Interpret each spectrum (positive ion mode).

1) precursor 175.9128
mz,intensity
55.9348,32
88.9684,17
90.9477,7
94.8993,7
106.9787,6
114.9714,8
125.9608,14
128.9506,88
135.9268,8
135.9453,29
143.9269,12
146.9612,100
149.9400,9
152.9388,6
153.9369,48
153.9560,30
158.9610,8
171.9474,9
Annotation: Likely inorganic or metal-containing ion. (p = 0.80). It comes off at 0.5 min.

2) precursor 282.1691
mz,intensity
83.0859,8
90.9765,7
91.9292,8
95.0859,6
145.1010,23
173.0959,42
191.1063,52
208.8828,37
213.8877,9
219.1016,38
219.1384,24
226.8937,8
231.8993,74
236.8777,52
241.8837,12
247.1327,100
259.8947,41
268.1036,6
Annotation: Losses from the precursor: H2O + NH3 to 247.1327, C3H9NO2 to 191.1063. It comes off at 6.4 min.

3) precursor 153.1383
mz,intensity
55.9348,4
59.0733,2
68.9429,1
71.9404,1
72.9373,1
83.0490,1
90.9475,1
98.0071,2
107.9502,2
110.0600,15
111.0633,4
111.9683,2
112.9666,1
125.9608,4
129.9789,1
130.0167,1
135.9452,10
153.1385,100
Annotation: Tentative composition C9H17N2+. This ion alone may not settle the call. It comes off at 1.1 min.

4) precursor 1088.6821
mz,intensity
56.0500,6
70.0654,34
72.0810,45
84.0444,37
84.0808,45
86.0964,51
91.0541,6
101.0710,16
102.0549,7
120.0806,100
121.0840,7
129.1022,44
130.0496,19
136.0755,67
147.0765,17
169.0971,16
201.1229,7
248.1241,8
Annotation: Not annotated. It comes off at 6.3 min.

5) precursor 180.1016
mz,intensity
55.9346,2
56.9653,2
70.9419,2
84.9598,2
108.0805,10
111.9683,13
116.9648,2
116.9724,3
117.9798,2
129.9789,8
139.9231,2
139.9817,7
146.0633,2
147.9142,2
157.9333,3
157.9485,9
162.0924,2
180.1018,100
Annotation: Ion C10H14NO2+, likely [M+H]+ of C10H13NO2; structure open. It comes off at 0.5 min.

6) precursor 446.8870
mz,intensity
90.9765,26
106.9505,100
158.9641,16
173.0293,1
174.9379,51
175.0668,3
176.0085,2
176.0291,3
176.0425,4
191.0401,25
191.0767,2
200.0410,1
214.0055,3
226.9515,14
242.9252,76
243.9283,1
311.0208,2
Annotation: Likely inorganic or metal-containing ion. (p = 0.80). It comes off at 0.3 min.

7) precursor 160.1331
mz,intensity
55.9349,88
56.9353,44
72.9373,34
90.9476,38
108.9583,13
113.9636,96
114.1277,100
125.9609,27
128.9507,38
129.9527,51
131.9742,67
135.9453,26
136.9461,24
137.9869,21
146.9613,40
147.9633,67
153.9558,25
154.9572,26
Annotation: The ion is C8H18NO2+. Much of the strong signal is not assigned to this ion. It comes off at 2.1 min.

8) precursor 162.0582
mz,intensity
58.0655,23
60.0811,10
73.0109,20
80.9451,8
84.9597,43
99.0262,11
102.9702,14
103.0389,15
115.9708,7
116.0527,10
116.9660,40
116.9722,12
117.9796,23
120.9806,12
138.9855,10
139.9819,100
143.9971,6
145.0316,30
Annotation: Ion C6H12NO2S+, likely [M+H]+ of C6H11NO2S; structure open. Much of the strong signal is not assigned to this ion. It comes off at 0.5 min.

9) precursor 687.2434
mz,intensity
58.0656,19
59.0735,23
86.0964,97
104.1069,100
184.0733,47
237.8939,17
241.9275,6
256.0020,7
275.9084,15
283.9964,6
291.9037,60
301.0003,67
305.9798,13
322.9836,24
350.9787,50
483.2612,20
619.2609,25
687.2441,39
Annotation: Unknown. It comes off at 7.2 min.

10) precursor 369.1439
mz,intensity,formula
64.0028,5,
95.0853,10,C7H11+
106.0650,100,C7H8N+
109.1009,7,C8H13+
120.0807,26,C8H10N+
130.0650,14,C9H8N+
135.1166,9,C10H15+
147.1167,11,C11H15+
158.0604,11,C10H8NO+
161.1316,7,C12H17+
167.9447,7,
176.0699,8,C10H10NO2+ loss of C10H11NO3
200.0708,27,C12H10NO2+ loss of C8H11NO3
276.8654,7,
278.8181,30,
294.8733,13,
340.8144,7,
369.1460,12,precursor
Annotation: Ion C20H21N2O5+, likely [M+H]+ of C20H20N2O5; structure open. Likely class: Carboxylic acids and derivatives. (p = 0.79). It comes off at 5.3 min.

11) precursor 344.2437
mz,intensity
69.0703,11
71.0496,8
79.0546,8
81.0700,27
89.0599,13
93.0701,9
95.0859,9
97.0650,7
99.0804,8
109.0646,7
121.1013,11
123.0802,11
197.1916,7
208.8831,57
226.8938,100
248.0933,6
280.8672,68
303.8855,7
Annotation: Ion C18H34NO5+, likely [M+NH4]+ of C18H30O5; structure open. Much of the strong signal is not assigned to this ion. It comes off at 6.2 min.

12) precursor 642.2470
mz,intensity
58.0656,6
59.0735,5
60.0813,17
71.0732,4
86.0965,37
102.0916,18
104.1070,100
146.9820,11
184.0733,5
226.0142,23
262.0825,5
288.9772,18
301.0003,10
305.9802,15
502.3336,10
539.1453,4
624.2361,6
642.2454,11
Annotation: Unknown. It comes off at 7.3 min.

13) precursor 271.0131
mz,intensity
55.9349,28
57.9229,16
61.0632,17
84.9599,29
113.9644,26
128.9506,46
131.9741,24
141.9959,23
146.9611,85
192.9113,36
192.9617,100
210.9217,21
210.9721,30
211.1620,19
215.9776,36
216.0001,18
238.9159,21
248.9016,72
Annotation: Likely inorganic or metal-containing ion. (p = 0.65). It comes off at 4.2 min.

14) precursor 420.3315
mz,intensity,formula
57.0703,5,C4H9+
83.0857,18,C6H11+
89.0597,45,
93.0699,6,C7H9+
95.0854,22,C7H11+
97.0650,5,C6H9O+
107.0855,20,C8H11+
109.1013,18,C8H13+
121.1010,20,C9H13+
133.0860,20,
135.1167,100,C10H15+
149.1329,4,C11H17+
151.0964,5,C6H15O4+
153.1270,7,C10H17O+
167.9940,4,
177.1124,5,
191.1793,35,C14H23+
195.1222,78,C8H19O5+
Annotation: Ion C22H46NO6+, likely [M+NH4]+ of C22H42O6; structure open. (p = 0.90). It comes off at 6.9 min.

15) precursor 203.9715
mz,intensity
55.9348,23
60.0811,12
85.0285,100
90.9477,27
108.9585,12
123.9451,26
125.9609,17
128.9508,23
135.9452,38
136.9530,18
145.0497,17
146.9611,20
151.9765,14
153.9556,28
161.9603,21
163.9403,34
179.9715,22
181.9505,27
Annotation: Likely inorganic or metal-containing ion. (p = 0.65). It comes off at 0.5 min.

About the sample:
Species: Homo sapiens
Mass spectrometer: Q Exactive
Study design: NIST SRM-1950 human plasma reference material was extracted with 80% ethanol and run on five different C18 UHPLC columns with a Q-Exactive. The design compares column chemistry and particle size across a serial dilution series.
Preparation in this study: 80% ethanol extraction of NIST SRM 1950; UHPLC on Phenomenex Kinetex (1.3, 1.7, 2.6 um) and Luna (1.6 um Polar, PS) C18 columns; Thermo Q Exactive, positive mode, DDA MS2.
Sample: dose: dilution factor 5; method: Luna 1.6 um C18 PS; extract: 80% ethanol; material: serum (NIST SRM 1950)
Title: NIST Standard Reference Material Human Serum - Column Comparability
Keywords: GNPS, NIST, Serum, Chromatography
Repository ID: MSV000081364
